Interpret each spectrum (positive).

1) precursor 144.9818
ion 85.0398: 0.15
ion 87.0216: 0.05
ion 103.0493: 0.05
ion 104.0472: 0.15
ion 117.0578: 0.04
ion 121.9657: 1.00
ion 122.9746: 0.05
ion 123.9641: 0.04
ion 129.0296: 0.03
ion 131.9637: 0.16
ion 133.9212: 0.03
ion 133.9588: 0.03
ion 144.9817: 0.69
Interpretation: Reads as inorganic or metal-containing ion. Estimated probability 0.80. RT = 578 s

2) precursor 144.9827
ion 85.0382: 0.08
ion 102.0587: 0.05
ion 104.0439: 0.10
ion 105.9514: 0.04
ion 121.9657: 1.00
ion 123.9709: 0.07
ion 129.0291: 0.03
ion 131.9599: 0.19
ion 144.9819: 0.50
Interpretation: Best ion formula, uncertain: C5H2N2NaS+. A better scan would help confirm this. Much of the strong signal is not assigned to this ion. RT = 580 s

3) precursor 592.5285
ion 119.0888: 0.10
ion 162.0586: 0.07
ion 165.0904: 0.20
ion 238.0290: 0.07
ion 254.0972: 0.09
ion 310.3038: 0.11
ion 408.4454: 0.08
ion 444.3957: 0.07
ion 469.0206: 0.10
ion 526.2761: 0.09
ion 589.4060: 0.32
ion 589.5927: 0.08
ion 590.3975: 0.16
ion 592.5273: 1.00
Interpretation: Best ion formula, uncertain: C37H70NO4+. A better scan would help confirm this. RT = 581 s

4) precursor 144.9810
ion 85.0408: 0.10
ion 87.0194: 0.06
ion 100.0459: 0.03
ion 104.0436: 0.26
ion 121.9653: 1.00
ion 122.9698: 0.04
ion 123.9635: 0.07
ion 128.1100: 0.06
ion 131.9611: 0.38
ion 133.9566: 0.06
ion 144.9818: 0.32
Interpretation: Best ion formula, uncertain: C2H7ClO3P+. A better scan would help confirm this. Much of the strong signal is not assigned to this ion. RT = 581 s

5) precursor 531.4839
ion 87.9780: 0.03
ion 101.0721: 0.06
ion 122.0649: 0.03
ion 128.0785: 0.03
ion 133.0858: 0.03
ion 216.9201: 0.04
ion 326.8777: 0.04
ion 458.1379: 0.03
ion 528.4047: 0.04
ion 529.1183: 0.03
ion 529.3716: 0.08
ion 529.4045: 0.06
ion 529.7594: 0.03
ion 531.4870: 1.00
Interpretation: Best ion formula, uncertain: C32H64N2NaO2+. Another ion of the same compound would help confirm this. RT = 583 s

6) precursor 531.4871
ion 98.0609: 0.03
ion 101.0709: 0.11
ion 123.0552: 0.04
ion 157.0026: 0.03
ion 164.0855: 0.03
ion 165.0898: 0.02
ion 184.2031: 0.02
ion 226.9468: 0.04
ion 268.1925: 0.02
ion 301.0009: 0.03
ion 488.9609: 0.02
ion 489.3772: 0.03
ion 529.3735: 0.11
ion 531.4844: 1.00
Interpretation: Best ion formula, uncertain: C32H64N2NaO2+. Another ion of the same compound would help confirm this. RT = 584 s

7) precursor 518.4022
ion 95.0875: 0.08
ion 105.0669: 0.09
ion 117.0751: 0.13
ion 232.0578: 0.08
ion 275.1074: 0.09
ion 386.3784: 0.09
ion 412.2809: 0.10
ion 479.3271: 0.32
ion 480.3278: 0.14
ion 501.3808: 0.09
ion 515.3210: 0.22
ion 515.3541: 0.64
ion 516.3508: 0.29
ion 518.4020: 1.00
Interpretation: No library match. No formula scored well. RT = 587 s

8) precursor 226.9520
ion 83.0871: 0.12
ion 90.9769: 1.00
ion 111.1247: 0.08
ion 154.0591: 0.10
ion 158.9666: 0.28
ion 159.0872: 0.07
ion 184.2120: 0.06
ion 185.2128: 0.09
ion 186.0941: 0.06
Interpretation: Likely salt cluster ion: C3HO4F3Na3+. Estimated probability 0.97. RT = 588 s

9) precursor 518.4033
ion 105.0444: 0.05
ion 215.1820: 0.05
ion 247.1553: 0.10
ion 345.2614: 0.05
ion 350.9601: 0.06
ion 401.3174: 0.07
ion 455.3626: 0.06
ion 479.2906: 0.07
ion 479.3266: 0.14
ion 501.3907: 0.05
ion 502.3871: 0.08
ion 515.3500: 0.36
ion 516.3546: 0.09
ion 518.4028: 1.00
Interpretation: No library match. No formula scored well. Small ions: 105.0444 C6H5N2+. RT = 589 s

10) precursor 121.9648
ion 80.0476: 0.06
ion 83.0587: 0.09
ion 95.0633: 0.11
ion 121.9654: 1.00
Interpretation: Reads as inorganic or metal-containing ion. A better scan would help confirm this. Estimated probability 0.59. RT = 589 s

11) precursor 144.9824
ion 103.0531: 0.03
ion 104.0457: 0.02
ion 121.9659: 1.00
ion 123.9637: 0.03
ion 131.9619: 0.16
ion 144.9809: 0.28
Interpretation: Reads as inorganic or metal-containing ion. Estimated probability 0.80. RT = 592 s

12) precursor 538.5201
ion 252.2660: 0.06
ion 256.2589: 0.07
ion 264.2677: 1.00 = C18H34N+
ion 265.2703: 0.14
ion 282.2822: 0.14
ion 299.3148: 0.10
ion 438.3361: 0.06
ion 479.3254: 0.11
ion 480.3289: 0.07
ion 502.4987: 0.07 = C34H64NO+ loss of 2 H2O
ion 520.5098: 0.38 = C34H66NO2+ loss of H2O
ion 521.5104: 0.16
ion 536.5411: 0.07
ion 536.6008: 0.08
Interpretation: Tentatively the lipid Cer 34:1;O2 (C34H67NO3, [M+H]+). A better scan would help confirm this. Estimated probability 0.60. RT = 594 s

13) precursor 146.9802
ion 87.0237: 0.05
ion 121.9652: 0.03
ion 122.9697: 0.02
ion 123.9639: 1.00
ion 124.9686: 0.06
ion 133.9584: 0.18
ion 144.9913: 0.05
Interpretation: Reads as inorganic or metal-containing ion. Estimated probability 0.80. RT = 595 s

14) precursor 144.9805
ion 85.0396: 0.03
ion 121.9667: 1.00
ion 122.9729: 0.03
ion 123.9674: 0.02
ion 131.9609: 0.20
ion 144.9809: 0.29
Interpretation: Reads as inorganic or metal-containing ion. Estimated probability 0.80. RT = 595 s

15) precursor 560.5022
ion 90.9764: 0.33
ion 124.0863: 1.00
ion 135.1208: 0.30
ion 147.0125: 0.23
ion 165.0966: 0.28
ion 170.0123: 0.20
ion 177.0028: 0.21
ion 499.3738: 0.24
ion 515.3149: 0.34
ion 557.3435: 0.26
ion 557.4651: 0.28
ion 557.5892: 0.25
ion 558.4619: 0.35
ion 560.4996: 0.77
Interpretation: Best ion formula, uncertain: C36H66NO3+. A better scan would help confirm this. RT = 597 s

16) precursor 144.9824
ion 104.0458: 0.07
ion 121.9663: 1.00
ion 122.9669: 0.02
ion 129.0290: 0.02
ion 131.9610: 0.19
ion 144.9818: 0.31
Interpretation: Reads as inorganic or metal-containing ion. Estimated probability 0.80. RT = 597 s

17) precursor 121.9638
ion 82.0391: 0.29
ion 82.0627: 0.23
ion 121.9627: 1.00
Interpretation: Reads as inorganic or metal-containing ion. A better scan would help confirm this. Estimated probability 0.59. RT = 598 s

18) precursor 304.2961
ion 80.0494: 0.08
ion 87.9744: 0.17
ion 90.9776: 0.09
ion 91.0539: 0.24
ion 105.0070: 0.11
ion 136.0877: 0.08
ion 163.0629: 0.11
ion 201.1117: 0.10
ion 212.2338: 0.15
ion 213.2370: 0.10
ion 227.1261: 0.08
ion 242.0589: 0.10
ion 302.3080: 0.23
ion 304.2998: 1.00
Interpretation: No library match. No formula scored well. Small ions: 91.0539 C7H7+, 80.0494 C5H6N+. RT = 598 s

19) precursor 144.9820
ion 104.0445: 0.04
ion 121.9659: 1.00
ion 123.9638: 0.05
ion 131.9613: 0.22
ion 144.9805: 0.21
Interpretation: Reads as inorganic or metal-containing ion. Estimated probability 0.80. RT = 603 s

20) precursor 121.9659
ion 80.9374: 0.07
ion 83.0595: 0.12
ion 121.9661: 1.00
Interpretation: Reads as inorganic or metal-containing ion. A better scan would help confirm this. Estimated probability 0.73. RT = 604 s

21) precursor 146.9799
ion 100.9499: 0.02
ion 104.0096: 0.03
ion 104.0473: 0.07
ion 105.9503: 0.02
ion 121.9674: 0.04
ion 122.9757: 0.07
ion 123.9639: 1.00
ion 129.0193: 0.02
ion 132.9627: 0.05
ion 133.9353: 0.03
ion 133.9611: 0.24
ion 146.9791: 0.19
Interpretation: Reads as inorganic or metal-containing ion. Estimated probability 0.80. RT = 607 s

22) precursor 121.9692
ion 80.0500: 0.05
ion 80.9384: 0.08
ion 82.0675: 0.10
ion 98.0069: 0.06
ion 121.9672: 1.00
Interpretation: Reads as inorganic or metal-containing ion. A better scan would help confirm this. Estimated probability 0.60. RT = 609 s

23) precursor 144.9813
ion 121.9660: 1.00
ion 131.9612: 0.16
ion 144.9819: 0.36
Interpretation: Reads as inorganic or metal-containing ion. Estimated probability 0.80. RT = 612 s

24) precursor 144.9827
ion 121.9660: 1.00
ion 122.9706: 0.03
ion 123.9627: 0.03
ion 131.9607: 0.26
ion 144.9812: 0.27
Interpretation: Reads as inorganic or metal-containing ion. Estimated probability 0.80. RT = 613 s

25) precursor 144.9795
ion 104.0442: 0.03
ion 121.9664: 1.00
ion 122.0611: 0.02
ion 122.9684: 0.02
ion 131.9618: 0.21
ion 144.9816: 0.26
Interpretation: Reads as inorganic or metal-containing ion. Estimated probability 0.80. RT = 614 s

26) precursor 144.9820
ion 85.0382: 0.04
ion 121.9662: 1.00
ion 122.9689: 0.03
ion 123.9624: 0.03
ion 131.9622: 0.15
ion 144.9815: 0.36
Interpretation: Reads as inorganic or metal-containing ion. Estimated probability 0.80. RT = 615 s

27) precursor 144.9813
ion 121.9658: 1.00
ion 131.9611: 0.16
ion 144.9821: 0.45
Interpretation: Reads as inorganic or metal-containing ion. Estimated probability 0.80. RT = 616 s

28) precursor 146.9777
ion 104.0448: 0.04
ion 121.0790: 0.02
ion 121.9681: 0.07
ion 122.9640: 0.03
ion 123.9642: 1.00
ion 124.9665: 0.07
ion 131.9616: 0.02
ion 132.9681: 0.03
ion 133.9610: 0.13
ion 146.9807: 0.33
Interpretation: Reads as inorganic or metal-containing ion. Estimated probability 0.80. RT = 618 s

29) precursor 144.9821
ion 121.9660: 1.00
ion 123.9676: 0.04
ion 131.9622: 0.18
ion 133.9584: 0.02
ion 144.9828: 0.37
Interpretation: Reads as inorganic or metal-containing ion. Estimated probability 0.80. RT = 619 s

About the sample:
Sample origin: Homo sapiens
Mass spectrometer: maXis impact HD
Run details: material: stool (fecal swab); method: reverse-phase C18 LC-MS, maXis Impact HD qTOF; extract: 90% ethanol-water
Study: American Gut Phase 1 - Metabolomics
